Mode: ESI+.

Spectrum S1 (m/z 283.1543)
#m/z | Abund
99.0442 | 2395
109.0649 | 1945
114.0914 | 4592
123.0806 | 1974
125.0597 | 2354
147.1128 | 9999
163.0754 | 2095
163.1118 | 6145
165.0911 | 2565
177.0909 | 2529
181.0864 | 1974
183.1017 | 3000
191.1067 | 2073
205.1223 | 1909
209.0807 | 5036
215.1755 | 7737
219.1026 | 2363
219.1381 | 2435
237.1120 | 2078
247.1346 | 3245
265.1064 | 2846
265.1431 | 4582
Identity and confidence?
Mass differences fit H2O to 265.1431, C2H6O to 237.1120, CH2O2 + H2O to 219.1381. Small ions: 165.0911 C10H13O2+, 163.1118 C11H15O+, 147.1128 C6H15N2O2+, 125.0597 C7H9O2+, 114.0914 C6H12NO+, 109.0649 C7H9O+, 99.0442 C5H7O2+. Formula: undetermined. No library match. Observed at 5.1 min.

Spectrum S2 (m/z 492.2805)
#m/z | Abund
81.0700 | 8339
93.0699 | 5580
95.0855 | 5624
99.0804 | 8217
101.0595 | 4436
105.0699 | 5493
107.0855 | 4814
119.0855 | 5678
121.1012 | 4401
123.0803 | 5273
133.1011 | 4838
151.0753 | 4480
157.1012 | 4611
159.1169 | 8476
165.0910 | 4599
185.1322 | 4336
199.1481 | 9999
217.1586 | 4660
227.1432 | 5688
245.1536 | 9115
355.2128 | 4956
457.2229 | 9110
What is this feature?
Tentative composition C23H42NO10+. (p = 0.60). Observed at 8.0 min.
Assigned peaks: 81.0700 = C6H9+; 93.0699 = C7H9+; 95.0855 = C7H11+; 99.0804 = C6H11O+; 101.0595 = C5H9O2+; 105.0699 = C8H9+; 107.0855 = C8H11+; 119.0855 = C9H11+; 151.0753 = C9H11O2+; 157.1012 = C12H13+; 159.1169 = C12H15+; 165.0910 = C10H13O2+; 185.1322 = C14H17+; 199.1481 = C15H19+; 217.1586 = C15H21O+; 227.1432 = C16H19O+; 245.1536 = C16H21O2+; 355.2128 = C19H31O6+

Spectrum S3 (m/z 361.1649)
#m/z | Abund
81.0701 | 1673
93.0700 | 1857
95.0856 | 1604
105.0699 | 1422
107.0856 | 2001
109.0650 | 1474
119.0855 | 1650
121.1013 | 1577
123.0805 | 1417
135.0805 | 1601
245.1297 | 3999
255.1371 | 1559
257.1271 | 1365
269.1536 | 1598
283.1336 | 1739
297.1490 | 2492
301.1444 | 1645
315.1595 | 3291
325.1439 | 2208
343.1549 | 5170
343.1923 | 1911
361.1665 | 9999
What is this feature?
Mass differences fit H2O to 343.1549, 2 H2O to 325.1439, CH2O2 to 315.1595, CH2O2 + H2O to 297.1490. Small ions: 135.0805 C9H11O+, 119.0855 C9H11+, 109.0650 C7H9O+, 107.0856 C8H11+, 105.0699 C8H9+, 95.0856 C7H11+, 93.0700 C7H9+, 81.0701 C6H9+. Formula: undetermined. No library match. Observed at 6.8 min.

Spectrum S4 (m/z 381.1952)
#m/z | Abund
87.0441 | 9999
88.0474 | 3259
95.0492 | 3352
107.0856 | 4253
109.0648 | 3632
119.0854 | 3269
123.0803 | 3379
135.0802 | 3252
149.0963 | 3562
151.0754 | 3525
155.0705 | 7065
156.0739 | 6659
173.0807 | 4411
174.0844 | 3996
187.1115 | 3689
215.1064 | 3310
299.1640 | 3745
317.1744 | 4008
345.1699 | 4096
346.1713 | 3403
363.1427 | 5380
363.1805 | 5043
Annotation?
Tentative composition C16H30NO9+. What was isolated is the M+1 isotope of that ion. (p = 0.58). Observed at 6.3 min.

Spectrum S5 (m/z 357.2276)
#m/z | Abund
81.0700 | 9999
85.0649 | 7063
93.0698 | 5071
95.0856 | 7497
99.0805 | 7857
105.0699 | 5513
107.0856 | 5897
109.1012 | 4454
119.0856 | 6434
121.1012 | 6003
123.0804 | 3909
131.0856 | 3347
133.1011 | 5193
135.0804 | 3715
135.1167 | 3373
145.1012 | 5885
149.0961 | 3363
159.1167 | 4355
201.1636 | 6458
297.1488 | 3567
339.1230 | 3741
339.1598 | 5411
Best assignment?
Likely formula C19H32O6 ([M+H]+, ion C19H33O6+). (p = 0.85). Observed at 7.7 min.
Assigned peaks: 81.0700 = C6H9+; 85.0649 = C5H9O+; 93.0698 = C7H9+; 95.0856 = C7H11+; 99.0805 = C6H11O+; 105.0699 = C8H9+; 107.0856 = C8H11+; 109.1012 = C8H13+; 119.0856 = C9H11+; 131.0856 = C10H11+; 135.0804 = C9H11O+; 135.1167 = C10H15+; 145.1012 = C11H13+; 149.0961 = C10H13O+; 159.1167 = C12H15+

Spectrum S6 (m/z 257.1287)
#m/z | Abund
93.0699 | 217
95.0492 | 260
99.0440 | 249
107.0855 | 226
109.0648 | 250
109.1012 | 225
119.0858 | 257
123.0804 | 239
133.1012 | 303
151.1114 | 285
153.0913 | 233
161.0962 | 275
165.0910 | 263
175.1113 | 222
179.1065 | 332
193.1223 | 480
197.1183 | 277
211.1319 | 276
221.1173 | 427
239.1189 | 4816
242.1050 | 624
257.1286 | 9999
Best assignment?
Ion formula C15H17N2O2+; adduct and structure open. Observed at 4.8 min.

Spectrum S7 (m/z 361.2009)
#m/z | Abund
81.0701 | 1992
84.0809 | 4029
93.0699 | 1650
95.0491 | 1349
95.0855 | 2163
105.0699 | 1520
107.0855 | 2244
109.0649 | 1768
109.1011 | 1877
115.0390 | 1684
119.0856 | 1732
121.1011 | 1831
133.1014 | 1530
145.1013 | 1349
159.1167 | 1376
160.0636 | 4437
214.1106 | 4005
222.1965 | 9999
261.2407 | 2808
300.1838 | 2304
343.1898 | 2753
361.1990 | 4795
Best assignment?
Mass differences fit H2O to 343.1898. Small ions: 159.1167 C12H15+, 145.1013 C11H13+, 119.0856 C9H11+, 115.0390 C5H7O3+, 109.1011 C8H13+, 109.0649 C7H9O+, 107.0855 C8H11+, 105.0699 C8H9+, 95.0855 C7H11+, 95.0491 C6H7O+, 93.0699 C7H9+, 84.0809 C5H10N+, 81.0701 C6H9+. Formula: undetermined. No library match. Observed at 9.2 min.

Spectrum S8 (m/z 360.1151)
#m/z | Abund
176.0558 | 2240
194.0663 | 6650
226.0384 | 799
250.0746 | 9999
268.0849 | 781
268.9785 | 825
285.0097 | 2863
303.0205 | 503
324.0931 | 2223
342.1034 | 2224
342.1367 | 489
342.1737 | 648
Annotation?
Mass differences fit H2O to 342.1034, 2 H2O to 324.0931. Tentative formulas, best first: C12H26NO7S2+ (67% of fragment height). The first would be C12H25NO7S2 as [M+H]+. Under C12H26NO7S2+: main product ions: 342.1034 C12H24NO6S2+, 324.0931 C12H22NO5S2+, 268.0849 C9H18NO6S+, 250.0746 C9H16NO5S+, 226.0384 C6H12NO6S+. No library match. Observed at 5.5 min.

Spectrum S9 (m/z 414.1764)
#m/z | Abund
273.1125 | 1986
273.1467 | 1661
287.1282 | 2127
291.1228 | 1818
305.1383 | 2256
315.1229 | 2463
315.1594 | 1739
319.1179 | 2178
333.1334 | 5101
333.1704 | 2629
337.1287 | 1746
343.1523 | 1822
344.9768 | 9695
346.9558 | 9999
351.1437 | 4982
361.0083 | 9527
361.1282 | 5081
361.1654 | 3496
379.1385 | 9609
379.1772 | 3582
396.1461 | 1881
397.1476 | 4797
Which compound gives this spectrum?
Tentative composition C19H28NO9+. (p = 0.81). Observed at 4.8 min.
Assigned peaks: 273.1125 = C16H17O4+; 287.1282 = C17H19O4+; 291.1228 = C16H19O5+; 305.1383 = C17H21O5+; 315.1229 = C18H19O5+ (loss of CH9NO4); 319.1179 = C17H19O6+ (loss of C2H9NO3); 333.1334 = C18H21O6+ (loss of CH7NO3); 337.1287 = C17H21O7+ (loss of C2H7NO2); 351.1437 = C18H23O7+ (loss of CH5NO2); 361.1282 = C19H21O7+ (loss of 2 H2O + NH3); 379.1385 = C19H23O8+ (loss of H2O + NH3); 397.1476 = C19H25O9+ (loss of NH3)

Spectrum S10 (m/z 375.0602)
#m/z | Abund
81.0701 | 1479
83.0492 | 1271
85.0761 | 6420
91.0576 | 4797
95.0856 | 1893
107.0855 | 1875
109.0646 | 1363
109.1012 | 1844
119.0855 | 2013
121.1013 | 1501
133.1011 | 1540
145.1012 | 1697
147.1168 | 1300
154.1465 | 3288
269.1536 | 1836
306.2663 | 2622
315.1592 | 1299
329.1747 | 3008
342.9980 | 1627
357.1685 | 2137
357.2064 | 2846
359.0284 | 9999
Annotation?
Small ions: 147.1168 C11H15+, 145.1012 C11H13+, 119.0855 C9H11+, 109.1012 C8H13+, 109.0646 C7H9O+, 107.0855 C8H11+, 95.0856 C7H11+, 85.0761 C4H9N2+, 83.0492 C5H7O+, 81.0701 C6H9+. Formula: undetermined. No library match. Observed at 8.4 min.

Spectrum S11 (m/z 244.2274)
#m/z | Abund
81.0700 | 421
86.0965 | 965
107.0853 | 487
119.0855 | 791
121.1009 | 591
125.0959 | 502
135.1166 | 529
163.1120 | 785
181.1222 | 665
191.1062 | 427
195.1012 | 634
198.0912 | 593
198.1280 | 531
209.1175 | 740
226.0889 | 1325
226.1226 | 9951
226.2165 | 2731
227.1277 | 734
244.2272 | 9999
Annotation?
Tentative composition C14H30NO2+. Observed at 6.5 min.

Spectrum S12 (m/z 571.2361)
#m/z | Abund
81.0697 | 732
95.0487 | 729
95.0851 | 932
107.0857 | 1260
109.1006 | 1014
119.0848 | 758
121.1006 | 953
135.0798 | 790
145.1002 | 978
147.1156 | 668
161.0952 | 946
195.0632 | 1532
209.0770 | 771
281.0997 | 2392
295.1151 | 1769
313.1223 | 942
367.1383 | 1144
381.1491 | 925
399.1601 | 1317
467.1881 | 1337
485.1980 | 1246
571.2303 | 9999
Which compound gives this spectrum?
Small ions: 109.1006 C8H13+, 107.0857 C8H11+, 95.0851 C7H11+, 81.0697 C6H9+. Formula: undetermined. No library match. Observed at 8.7 min.

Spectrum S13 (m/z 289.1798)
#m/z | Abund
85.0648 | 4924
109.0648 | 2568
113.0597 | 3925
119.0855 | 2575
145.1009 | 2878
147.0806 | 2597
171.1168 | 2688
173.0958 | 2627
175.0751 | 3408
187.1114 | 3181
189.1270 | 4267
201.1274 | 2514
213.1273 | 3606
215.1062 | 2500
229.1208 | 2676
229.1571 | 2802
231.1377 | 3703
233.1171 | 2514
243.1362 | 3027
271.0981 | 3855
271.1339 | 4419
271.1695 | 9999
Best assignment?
Mass differences fit H2O to 271.1695, C4H8 to 233.1171. Small ions: 171.1168 C13H15+, 145.1009 C11H13+, 119.0855 C9H11+, 113.0597 C6H9O2+, 109.0648 C7H9O+, 85.0648 C5H9O+. Formula: undetermined. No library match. Observed at 6.5 min.

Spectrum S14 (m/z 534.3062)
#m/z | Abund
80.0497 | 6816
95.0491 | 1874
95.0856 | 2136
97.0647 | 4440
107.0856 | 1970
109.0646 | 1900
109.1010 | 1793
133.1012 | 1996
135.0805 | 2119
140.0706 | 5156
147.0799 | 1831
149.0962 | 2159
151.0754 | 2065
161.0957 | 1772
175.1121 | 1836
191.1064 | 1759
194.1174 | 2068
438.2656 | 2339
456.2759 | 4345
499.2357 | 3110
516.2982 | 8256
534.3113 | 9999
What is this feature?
Small ions: 149.0962 C10H13O+, 140.0706 C7H10NO2+, 135.0805 C9H11O+, 109.1010 C8H13+, 109.0646 C7H9O+, 107.0856 C8H11+, 97.0647 C6H9O+, 95.0856 C7H11+, 95.0491 C6H7O+, 80.0497 C5H6N+. Tentative formulas, best first: C24H49NNaO8S+ (95% of fragment height). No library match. Observed at 7.6 min.

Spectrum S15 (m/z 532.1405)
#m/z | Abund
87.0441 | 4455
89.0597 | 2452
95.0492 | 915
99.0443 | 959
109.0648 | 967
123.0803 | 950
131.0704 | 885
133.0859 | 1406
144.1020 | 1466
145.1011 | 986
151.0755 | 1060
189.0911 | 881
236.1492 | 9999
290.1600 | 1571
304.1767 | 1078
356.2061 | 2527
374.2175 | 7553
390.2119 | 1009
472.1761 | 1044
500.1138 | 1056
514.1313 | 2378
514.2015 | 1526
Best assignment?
Mass differences fit CH4O to 500.1138. Small ions: 151.0755 C9H11O2+, 145.1011 C11H13+, 144.1020 C7H14NO2+, 131.0704 C6H11O3+, 109.0648 C7H9O+, 99.0443 C5H7O2+, 95.0492 C6H7O+, 89.0597 C4H9O2+, 87.0441 C4H7O2+. Formula: undetermined. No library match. Observed at 5.2 min.

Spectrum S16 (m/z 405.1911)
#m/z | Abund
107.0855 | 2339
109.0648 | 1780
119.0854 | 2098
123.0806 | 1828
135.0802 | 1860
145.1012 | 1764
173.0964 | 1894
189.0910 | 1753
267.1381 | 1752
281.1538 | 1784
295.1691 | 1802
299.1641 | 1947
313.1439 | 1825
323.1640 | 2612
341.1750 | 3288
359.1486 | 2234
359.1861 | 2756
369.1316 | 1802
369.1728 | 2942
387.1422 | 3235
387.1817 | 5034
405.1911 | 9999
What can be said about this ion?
Likely formula C22H28O7 ([M+H]+, ion C22H29O7+). (p = 0.92). Observed at 6.0 min.
Assigned peaks: 107.0855 = C8H11+; 109.0648 = C7H9O+; 119.0854 = C9H11+; 135.0802 = C9H11O+; 145.1012 = C11H13+; 173.0964 = C12H13O+; 189.0910 = C12H13O2+; 267.1381 = C18H19O2+; 281.1538 = C19H21O2+; 295.1691 = C20H23O2+; 299.1641 = C19H23O3+; 313.1439 = C19H21O4+ (loss of C3H8O3); 323.1640 = C21H23O3+ (loss of CH6O4); 341.1750 = C21H25O4+ (loss of CH2O2 + H2O); 359.1486 = C20H23O6+ (loss of C2H6O); 359.1861 = C21H27O5+ (loss of CH2O2); 405.1911 = C22H29O7+ (precursor)

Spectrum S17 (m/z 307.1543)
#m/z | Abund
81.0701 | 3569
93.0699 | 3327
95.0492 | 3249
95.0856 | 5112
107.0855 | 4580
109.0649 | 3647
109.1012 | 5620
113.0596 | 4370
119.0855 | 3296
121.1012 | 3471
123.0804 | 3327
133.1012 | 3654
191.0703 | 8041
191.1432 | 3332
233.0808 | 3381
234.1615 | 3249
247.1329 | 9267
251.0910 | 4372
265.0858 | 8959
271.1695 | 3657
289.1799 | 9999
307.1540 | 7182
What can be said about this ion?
Likely formula C17H22O5 ([M+H]+, ion C17H23O5+). (p = 0.78). Observed at 9.2 min.
Assigned peaks: 81.0701 = C6H9+; 93.0699 = C7H9+; 95.0492 = C6H7O+; 95.0856 = C7H11+; 107.0855 = C8H11+; 109.0649 = C7H9O+; 109.1012 = C8H13+; 113.0596 = C6H9O2+; 119.0855 = C9H11+; 191.0703 = C11H11O3+; 191.1432 = C13H19O+; 233.0808 = C13H13O4+ (loss of C4H10O); 234.1615 = C15H22O2+•; 247.1329 = C15H19O3+ (loss of C2H4O2); 251.0910 = C13H15O5+ (loss of C4H8); 307.1540 = C17H23O5+ (precursor)

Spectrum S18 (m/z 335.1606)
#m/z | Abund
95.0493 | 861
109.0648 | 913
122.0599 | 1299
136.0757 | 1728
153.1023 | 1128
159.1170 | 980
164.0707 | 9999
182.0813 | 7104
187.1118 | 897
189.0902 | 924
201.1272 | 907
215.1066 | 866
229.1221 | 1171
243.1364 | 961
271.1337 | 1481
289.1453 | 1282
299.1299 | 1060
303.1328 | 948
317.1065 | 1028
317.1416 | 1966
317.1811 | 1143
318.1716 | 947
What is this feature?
Small ions: 159.1170 C12H15+, 153.1023 C8H13N2O+, 136.0757 C8H10NO+, 122.0599 C7H8NO+, 109.0648 C7H9O+, 95.0493 C6H7O+. Tentative formulas, best first: C17H23N2O5+ (70% of fragment height). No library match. Observed at 5.0 min.

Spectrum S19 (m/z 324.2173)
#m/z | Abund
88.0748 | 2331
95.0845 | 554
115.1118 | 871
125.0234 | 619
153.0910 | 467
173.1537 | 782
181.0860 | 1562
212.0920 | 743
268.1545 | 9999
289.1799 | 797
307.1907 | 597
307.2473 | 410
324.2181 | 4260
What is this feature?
Likely formula C18H29NO4 ([M+H]+, ion C18H30NO4+). (p = 0.81). Observed at 9.0 min.
Assigned peaks: 88.0748 = C4H10NO+; 115.1118 = C7H15O+; 125.0234 = C6H5O3+; 153.0910 = C9H13O2+; 173.1537 = C10H21O2+; 181.0860 = C10H13O3+; 212.0920 = C10H14NO4+; 268.1545 = C14H22NO4+ (loss of C4H8); 289.1799 = C18H25O3+ (loss of H2O + NH3); 307.1907 = C18H27O4+ (loss of NH3); 324.2181 = C18H30NO4+ (precursor)

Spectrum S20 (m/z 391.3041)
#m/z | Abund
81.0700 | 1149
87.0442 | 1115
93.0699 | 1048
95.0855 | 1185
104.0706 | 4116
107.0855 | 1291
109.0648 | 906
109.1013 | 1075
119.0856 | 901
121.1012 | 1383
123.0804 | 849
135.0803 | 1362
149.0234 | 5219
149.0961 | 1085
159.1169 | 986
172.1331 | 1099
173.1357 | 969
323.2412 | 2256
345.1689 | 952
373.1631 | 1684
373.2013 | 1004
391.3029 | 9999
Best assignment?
Tentative composition C24H40NO3+. What was isolated is the M+1 isotope of that ion. (p = 0.81). Observed at 7.1 min.

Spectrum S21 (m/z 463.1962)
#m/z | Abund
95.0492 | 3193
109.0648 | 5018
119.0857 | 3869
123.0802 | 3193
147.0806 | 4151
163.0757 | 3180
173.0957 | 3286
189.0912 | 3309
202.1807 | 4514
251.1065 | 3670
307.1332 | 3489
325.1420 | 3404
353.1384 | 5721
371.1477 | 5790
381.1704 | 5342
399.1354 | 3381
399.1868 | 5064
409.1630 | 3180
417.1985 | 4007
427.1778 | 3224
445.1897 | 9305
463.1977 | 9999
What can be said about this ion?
Ion formula C24H31O9+; adduct and structure open. (p = 0.91). Observed at 5.3 min.
Assigned peaks: 95.0492 = C6H7O+; 109.0648 = C7H9O+; 119.0857 = C9H11+; 147.0806 = C10H11O+; 163.0757 = C10H11O2+; 173.0957 = C12H13O+; 189.0912 = C12H13O2+; 251.1065 = C17H15O2+; 353.1384 = C21H21O5+; 371.1477 = C21H23O6+ (loss of C3H8O3); 381.1704 = C23H25O5+ (loss of CH6O4); 409.1630 = C24H25O6+ (loss of 3 H2O); 463.1977 = C24H31O9+ (precursor)

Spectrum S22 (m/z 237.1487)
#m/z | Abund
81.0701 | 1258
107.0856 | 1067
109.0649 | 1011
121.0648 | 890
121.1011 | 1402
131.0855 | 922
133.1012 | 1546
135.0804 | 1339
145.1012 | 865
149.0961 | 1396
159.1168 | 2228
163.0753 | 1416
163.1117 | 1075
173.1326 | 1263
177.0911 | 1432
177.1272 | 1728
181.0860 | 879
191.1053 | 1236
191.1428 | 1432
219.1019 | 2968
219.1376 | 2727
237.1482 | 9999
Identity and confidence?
Likely formula C14H20O3 ([M+H]+, ion C14H21O3+). (p = 0.87). Observed at 6.7 min.
Assigned peaks: 81.0701 = C6H9+; 107.0856 = C8H11+; 109.0649 = C7H9O+; 121.0648 = C8H9O+; 131.0855 = C10H11+; 135.0804 = C9H11O+; 145.1012 = C11H13+ (loss of C3H8O3); 149.0961 = C10H13O+ (loss of C4H8O2); 159.1168 = C12H15+ (loss of C2H6O3); 163.0753 = C10H11O2+ (loss of C4H10O); 163.1117 = C11H15O+ (loss of C3H6O2); 173.1326 = C13H17+ (loss of CH2O2 + H2O); 177.0911 = C11H13O2+ (loss of C3H8O); 177.1272 = C12H17O+ (loss of C2H4O2); 181.0860 = C10H13O3+ (loss of C4H8); 191.1428 = C13H19O+ (loss of CH2O2); 219.1376 = C14H19O2+ (loss of H2O); 237.1482 = C14H21O3+ (precursor)

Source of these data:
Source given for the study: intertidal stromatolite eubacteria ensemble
Mass spectrometer: Q Exactive
Sample: method: C18 reverse phase, positive ESI, Q Exactive; setting: stromatolite barrage pool; site: S6; extract: methanol (100%); material: pool water (dissolved organic matter)
Title: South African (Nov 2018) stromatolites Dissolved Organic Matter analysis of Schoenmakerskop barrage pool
